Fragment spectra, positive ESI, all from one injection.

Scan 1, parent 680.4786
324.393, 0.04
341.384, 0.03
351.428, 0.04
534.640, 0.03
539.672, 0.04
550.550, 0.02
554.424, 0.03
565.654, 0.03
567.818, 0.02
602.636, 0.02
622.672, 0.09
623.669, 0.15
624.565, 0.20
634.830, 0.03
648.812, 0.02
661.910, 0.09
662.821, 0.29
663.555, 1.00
Ion formula probably C42H67NO4P+. Another ion of the same compound would help confirm this. Much of the strong signal is not assigned to this ion. Observed at 3489 s.

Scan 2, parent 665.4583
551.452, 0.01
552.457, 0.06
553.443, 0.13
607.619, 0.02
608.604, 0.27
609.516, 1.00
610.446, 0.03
Composition C42H64O4P+; not identified further. The selected precursor is its M+2 isotope peak. Observed at 3490 s.

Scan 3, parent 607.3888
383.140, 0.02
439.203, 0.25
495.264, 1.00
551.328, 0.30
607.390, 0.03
Ion C38H56O4P+, likely [M+H]+ of C38H55O4P; structure open. Confidence 0.88. Observed at 3491 s.
Annotated peaks: 607.390 C38H56O4P+ precursor; 551.328 C34H48O4P+ (loss of C4H8); 495.264 C30H40O4P+; 439.203 C26H32O4P+
Structure candidates for C38H55O4P [M+H]+, most likely first: CC(C)(C)c1ccc(OP(=O)(Oc2ccc(C(C)(C)C)cc2C(C)(C)C)Oc2ccc(C(C)(C)C)cc2C(C)(C)C)cc1 (in silico) (16%); (2-tert-butylphenyl) bis(2,4-ditert-butylphenyl) phosphate, CC(C)(C)c1ccc(OP(=O)(Oc2ccccc2C(C)(C)C)Oc2ccc(C(C)(C)C)cc2C(C)(C)C)c(C(C)(C)C)c1 (4%); none of these (80%)

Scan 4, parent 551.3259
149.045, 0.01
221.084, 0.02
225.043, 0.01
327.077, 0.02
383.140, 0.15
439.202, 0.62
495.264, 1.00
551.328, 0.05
[M+H]+ of C34H47O4P; a weak lead is bis(2,4-ditert-butylphenyl) phenyl phosphate, CC(C)(C)c1ccc(OP(=O)(Oc2ccccc2)Oc2ccc(C(C)(C)C)cc2C(C)(C)C)c(C(C)(C)C)c1 or something close to it. Confidence 0.52. Observed at 3496 s.
Annotated peaks: 551.328 C34H48O4P+ precursor; 495.264 C30H40O4P+ (loss of C4H8); 439.202 C26H32O4P+; 383.140 C22H24O4P+
Structure candidates for C34H47O4P [M+H]+, most likely first: bis(2,4-ditert-butylphenyl) phenyl phosphate, CC(C)(C)c1ccc(OP(=O)(Oc2ccccc2)Oc2ccc(C(C)(C)C)cc2C(C)(C)C)c(C(C)(C)C)c1 (35%); none of these (65%)

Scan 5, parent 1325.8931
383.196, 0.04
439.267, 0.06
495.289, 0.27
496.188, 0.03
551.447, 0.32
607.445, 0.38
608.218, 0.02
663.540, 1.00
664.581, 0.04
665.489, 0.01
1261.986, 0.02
Ion formula probably C84H127O8P2+. Another ion of the same compound would help confirm this. Much of the strong signal is not assigned to this ion. Observed at 3498 s.

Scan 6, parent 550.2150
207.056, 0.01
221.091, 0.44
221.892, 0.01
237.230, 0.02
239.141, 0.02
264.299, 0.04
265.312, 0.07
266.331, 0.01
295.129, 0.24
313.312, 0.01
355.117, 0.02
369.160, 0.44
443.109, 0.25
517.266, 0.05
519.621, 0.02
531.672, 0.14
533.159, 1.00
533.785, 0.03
Likely siloxane background ion. This scan alone may not settle the call. Confidence 0.93. Observed at 3499 s.

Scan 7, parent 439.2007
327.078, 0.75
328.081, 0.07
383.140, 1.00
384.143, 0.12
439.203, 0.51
Ion C26H32O4P+, likely [M+H]+ of C26H31O4P; structure open. Confidence 0.78. Observed at 3501 s.
Annotated peaks: 439.203 C26H32O4P+ precursor; 383.140 C22H24O4P+ (loss of C4H8); 327.078 C18H16O4P+
Structure candidates for C26H31O4P [M+H]+, most likely first: bis(4-tert-butylphenyl) phenyl phosphate, CC(C)(C)c1ccc(OP(=O)(Oc2ccccc2)Oc2ccc(C(C)(C)C)cc2)cc1 (30%); bis(2-tert-butylphenyl) phenyl phosphate, CC(C)(C)c1ccccc1OP(=O)(Oc1ccccc1)Oc1ccccc1C(C)(C)C (12%); (2,4-ditert-butylphenyl) diphenyl phosphate, CC(C)(C)c1ccc(OP(=O)(Oc2ccccc2)Oc2ccccc2)c(C(C)(C)C)c1 (3%); none of these (55%)

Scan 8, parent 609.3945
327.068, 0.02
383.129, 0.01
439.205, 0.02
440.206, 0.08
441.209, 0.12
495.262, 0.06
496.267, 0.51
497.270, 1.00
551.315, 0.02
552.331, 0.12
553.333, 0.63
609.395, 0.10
Ion formula probably C38H56O4P+. The selected precursor is its M+2 isotope peak. Observed at 3501 s.

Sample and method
Organism or sample type: Homo sapiens
MS platform: LTQ Orbitrap Velos
Study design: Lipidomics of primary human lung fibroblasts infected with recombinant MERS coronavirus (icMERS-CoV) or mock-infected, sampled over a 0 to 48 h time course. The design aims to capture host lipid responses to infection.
Time: 24 h
Treatment: mock infection (control)
Method: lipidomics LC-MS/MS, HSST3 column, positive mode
Material: primary lung fibroblasts
Data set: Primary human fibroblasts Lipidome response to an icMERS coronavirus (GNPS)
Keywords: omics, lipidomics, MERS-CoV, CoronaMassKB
